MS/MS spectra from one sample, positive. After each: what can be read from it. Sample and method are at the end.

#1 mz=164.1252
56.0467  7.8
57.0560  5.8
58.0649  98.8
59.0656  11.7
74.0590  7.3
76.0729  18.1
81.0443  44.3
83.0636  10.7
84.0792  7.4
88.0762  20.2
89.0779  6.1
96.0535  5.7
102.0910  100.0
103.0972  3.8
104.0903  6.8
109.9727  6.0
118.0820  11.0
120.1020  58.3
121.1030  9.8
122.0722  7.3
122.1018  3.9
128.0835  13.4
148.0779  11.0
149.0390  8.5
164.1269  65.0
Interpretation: Fragments with one fitting formula: 120.1020 C5H14NO2+, 74.0590 C3H8NO+. No confident formula. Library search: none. Observed at 20 s.

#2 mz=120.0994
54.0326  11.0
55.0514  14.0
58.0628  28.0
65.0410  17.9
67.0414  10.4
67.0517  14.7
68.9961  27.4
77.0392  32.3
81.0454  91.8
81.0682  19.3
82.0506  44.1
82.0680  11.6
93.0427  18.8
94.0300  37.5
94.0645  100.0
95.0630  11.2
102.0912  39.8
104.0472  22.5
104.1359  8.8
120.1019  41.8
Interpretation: No confident formula. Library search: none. Observed at 21 s.

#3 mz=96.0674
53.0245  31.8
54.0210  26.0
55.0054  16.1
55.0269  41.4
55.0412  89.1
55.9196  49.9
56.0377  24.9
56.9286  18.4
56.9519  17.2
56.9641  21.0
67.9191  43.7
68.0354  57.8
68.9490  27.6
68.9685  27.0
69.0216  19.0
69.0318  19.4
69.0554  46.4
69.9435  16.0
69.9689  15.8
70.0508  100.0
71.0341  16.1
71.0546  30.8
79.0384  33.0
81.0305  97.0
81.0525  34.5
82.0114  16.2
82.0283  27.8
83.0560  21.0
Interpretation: Neutral losses: C2H4 to 68.0354, C3H6 to 54.0210. No confident formula. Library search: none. Observed at 48 s.

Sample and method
Organism or sample type: Antarctic bacteria
MS platform: Agilent QTOF
Preparation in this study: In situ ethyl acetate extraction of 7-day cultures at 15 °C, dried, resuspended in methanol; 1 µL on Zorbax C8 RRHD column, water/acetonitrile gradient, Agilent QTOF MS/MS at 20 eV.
Treatment: sodium nitroprusside (SNP)
Title: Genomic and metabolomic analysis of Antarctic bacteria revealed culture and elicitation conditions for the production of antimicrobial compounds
